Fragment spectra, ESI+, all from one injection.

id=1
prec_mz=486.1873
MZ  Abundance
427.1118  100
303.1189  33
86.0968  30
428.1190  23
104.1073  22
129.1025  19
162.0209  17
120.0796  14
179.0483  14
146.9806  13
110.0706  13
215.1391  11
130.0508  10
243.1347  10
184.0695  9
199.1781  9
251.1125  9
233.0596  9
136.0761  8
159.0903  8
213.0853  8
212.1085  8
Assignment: Low-mass fragments fit 136.0761 C8H10NO+, 129.1025 C6H13N2O+, 104.1073 C5H14NO+, 86.0968 C5H12N+. Often a marker: 104.1073 (choline), 86.0968 (leucine or isoleucine immonium); isomers are possible. Observed at 4.4 min.

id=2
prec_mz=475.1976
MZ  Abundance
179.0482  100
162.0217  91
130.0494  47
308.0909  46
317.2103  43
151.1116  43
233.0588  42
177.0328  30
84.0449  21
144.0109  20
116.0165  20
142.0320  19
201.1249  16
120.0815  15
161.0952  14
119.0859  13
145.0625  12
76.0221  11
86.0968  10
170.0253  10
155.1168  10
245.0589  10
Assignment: Low-mass fragments fit 151.1116 C10H15O+, 119.0859 C9H11+, 86.0968 C5H12N+, 84.0449 C4H6NO+. Often a marker: 84.0449 (glutamate or glutamine fragment); isomers are possible. Observed at 4.4 min.

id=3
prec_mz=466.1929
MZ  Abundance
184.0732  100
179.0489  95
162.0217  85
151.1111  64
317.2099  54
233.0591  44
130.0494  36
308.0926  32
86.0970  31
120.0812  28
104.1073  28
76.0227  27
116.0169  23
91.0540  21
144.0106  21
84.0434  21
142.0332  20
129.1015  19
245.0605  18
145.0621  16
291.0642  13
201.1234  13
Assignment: Low-mass fragments fit 120.0812 C8H10N+, 104.1073 C5H14NO+, 91.0540 C7H7+. Often a marker: 120.0812 (phenylalanine immonium), 104.1073 (choline), 91.0540 (benzyl or tropylium); isomers are possible. Observed at 4.4 min.

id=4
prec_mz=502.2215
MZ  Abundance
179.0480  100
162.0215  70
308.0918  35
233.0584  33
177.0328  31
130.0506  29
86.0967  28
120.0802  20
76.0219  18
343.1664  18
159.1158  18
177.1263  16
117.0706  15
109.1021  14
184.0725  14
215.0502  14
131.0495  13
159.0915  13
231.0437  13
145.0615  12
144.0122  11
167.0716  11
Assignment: Low-mass fragments fit 159.0915 C10H11N2+, 86.0967 C5H12N+. Observed at 4.5 min.

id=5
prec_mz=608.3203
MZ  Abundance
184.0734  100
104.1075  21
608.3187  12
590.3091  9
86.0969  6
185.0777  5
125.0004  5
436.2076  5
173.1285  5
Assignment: Low-mass fragments fit 173.1285 C8H17N2O2+, 104.1075 C5H14NO+, 86.0969 C5H12N+. Often a marker: 104.1075 (choline); isomers are possible. Observed at 4.5 min.

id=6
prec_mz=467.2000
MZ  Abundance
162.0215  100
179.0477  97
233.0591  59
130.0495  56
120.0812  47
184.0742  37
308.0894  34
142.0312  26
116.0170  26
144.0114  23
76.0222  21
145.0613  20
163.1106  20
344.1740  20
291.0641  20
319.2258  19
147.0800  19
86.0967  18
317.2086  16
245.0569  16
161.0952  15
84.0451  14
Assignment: Low-mass fragments fit 145.0613 C5H9N2O3+, 130.0495 C5H8NO3+, 120.0812 C8H10N+, 86.0967 C5H12N+. Often a marker: 120.0812 (phenylalanine immonium); isomers are possible. Observed at 4.5 min.

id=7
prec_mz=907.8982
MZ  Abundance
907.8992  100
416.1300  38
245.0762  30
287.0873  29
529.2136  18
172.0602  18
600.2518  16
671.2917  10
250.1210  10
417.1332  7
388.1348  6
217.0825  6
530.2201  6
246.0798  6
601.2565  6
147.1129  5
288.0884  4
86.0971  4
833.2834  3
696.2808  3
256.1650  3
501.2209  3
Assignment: Low-mass fragments fit 147.1129 C6H15N2O2+. Observed at 4.5 min.

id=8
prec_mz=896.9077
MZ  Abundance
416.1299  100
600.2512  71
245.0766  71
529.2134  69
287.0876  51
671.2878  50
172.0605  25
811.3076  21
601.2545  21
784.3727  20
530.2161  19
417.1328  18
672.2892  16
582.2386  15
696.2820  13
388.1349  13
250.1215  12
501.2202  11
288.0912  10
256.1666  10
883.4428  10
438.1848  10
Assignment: Low-mass fragments fit 172.0605 C7H10NO4+. Observed at 4.5 min.

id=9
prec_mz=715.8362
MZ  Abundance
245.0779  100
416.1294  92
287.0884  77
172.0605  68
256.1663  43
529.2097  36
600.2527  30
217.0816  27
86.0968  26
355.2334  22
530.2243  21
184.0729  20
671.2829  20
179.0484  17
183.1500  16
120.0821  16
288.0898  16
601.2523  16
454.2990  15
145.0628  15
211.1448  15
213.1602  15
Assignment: Low-mass fragments fit 172.0605 C7H10NO4+, 86.0968 C5H12N+. Observed at 4.5 min.

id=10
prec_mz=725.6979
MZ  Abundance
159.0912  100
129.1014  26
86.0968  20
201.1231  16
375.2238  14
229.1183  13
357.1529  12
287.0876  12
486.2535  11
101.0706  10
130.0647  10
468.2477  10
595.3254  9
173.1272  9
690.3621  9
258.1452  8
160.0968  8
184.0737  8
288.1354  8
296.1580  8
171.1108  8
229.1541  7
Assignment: Low-mass fragments fit 130.0647 C9H8N+, 101.0706 C4H9N2O+, 86.0968 C5H12N+. Observed at 4.5 min.

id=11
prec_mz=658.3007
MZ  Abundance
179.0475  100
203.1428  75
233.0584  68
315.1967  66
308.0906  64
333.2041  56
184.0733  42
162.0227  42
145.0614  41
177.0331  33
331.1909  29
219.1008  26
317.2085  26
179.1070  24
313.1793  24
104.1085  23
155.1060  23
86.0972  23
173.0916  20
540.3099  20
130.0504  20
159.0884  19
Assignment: Low-mass fragments fit 130.0504 C5H8NO3+. Observed at 4.5 min.

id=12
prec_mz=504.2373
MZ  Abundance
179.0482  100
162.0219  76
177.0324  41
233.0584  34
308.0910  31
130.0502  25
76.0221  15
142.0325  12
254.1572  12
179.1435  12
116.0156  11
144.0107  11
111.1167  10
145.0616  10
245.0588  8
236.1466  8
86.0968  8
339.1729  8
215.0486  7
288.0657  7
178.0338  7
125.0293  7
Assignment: C22H38N3O8S+; most likely C22H37N3O8S as [M+H]+. No structure assigned. Likely class: Carboxylic acids and derivatives. Observed at 4.6 min.
Peak assignments: 76.0221: C2H6NS+; 86.0968: C5H12N+; 111.1167: C8H15+; 116.0156: C4H6NOS+; 130.0502: C5H8NO3+; 142.0325: C6H8NOS+; 144.0107: C5H6NO2S+; 145.0616: C5H9N2O3+; 162.0219: C5H8NO3S+; 177.0324: C5H9N2O3S+; 179.0482: C5H11N2O3S+; 179.1435: C12H19O+; 236.1466: C14H22NS+; 245.0588: C9H13N2O4S+; 254.1572: C14H24NOS+; 288.0657: C10H14N3O5S+; 308.0910: C10H18N3O6S+ loss of C12H20O2; 339.1729: C17H27N2O3S+ loss of C5H11NO5

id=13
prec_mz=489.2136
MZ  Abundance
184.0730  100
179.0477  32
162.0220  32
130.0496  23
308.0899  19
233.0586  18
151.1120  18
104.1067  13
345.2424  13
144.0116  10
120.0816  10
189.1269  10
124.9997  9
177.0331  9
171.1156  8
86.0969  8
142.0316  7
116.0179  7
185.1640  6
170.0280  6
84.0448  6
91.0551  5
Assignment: Low-mass fragments fit 151.1120 C10H15O+, 130.0496 C5H8NO3+, 104.1067 C5H14NO+, 86.0969 C5H12N+, 84.0448 C4H6NO+. Observed at 4.6 min.

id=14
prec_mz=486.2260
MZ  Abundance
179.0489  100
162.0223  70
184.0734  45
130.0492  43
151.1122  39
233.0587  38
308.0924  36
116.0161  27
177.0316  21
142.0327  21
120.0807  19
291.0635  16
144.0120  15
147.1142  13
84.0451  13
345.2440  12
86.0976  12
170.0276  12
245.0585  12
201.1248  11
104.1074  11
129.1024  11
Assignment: Low-mass fragments fit 151.1122 C10H15O+, 129.1024 C6H13N2O+, 120.0807 C8H10N+, 104.1074 C5H14NO+. Often a marker: 120.0807 (phenylalanine immonium); isomers are possible. Observed at 4.6 min.

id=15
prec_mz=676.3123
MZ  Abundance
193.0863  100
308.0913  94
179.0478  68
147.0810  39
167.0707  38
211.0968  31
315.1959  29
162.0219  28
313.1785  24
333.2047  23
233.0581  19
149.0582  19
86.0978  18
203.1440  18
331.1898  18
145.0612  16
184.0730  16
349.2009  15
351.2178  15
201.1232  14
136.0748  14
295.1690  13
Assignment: Low-mass fragments fit 167.0707 C9H11O3+, 145.0612 C5H9N2O3+. Observed at 4.7 min.

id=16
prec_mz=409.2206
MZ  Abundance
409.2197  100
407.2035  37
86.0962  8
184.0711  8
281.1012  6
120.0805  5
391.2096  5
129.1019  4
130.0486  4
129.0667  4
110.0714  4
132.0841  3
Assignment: Neutral losses: H2O to 391.2096. Low-mass fragments fit 129.1019 C6H13N2O+, 120.0805 C8H10N+, 110.0714 C5H8N3+, 86.0962 C5H12N+. Observed at 4.7 min.

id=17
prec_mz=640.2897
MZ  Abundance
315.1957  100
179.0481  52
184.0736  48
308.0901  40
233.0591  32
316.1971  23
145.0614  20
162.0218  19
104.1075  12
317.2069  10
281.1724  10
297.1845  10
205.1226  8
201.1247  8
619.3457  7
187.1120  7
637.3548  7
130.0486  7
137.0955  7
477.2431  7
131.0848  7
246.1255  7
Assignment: Low-mass fragments fit 104.1075 C5H14NO+. Observed at 4.7 min.

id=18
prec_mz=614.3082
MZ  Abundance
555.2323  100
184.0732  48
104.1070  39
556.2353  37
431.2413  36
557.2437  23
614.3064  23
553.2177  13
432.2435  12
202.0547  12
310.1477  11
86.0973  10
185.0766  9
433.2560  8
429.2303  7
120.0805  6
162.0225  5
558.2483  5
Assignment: Best ion formula, uncertain: C28H50NNaO10P+. This ion alone may not settle the call. Observed at 4.7 min.
Peak assignments: 86.0973: C5H12N+; 104.1070: C5H14NO+; 120.0805: C8H10N+; 555.2323: C25H41NaO10P+ loss of C3H9N; 614.3064: precursor

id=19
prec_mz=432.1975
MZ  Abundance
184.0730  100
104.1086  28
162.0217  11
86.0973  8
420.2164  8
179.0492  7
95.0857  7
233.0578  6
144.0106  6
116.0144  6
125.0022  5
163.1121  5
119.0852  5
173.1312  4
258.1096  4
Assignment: Low-mass fragments fit 163.1121 C11H15O+, 95.0857 C7H11+. Formula candidates: C18H30N3O9+ (score 0.09, explains 58%). Observed at 4.7 min.

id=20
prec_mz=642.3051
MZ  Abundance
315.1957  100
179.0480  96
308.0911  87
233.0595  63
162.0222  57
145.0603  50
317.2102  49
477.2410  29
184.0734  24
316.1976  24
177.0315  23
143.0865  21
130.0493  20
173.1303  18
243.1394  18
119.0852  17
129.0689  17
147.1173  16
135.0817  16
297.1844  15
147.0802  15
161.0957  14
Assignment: C30H48N3O10S+; most likely C30H47N3O10S as [M+H]+. No structure assigned. Likely class: Carboxylic acids and derivatives. This scan alone may not settle the call. Observed at 4.8 min.
Peak assignments: 119.0852: C9H11+; 130.0493: C5H8NO3+; 143.0865: C11H11+; 145.0603: C5H9N2O3+; 147.0802: C10H11O+; 147.1173: C11H15+; 161.0957: C11H13O+; 162.0222: C5H8NO3S+; 184.0734: C9H12O4+•; 315.1957: C20H27O3+; 317.2102: C18H27N3O2+•; 477.2410: C25H37N2O5S+ loss of C5H11NO5

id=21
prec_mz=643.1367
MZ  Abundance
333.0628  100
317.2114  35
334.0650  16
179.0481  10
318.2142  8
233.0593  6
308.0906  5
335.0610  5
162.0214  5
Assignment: Best ion formula, uncertain: C24H28N8NaO8S2+. This scan alone may not settle the call. Observed at 4.8 min.
Peak assignments: 179.0481: C5H11N2O3S+

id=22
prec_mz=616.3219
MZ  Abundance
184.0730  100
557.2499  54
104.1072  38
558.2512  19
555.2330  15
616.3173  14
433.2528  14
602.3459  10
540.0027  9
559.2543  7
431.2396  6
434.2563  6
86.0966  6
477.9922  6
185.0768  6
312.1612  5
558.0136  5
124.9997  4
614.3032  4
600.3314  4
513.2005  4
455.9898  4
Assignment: Low-mass fragments fit 104.1072 C5H14NO+, 86.0966 C5H12N+. Often a marker: 104.1072 (choline); isomers are possible. Observed at 4.9 min.

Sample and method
Organism or sample type: Kyphosus vaigiensis
Acquired on: maXis
Preparation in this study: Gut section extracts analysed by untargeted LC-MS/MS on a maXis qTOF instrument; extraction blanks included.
Setting: farmed
Material: gut (foregut or midgut)
Treatment: mixed Sargassum and Gracilaria diet
Dataset: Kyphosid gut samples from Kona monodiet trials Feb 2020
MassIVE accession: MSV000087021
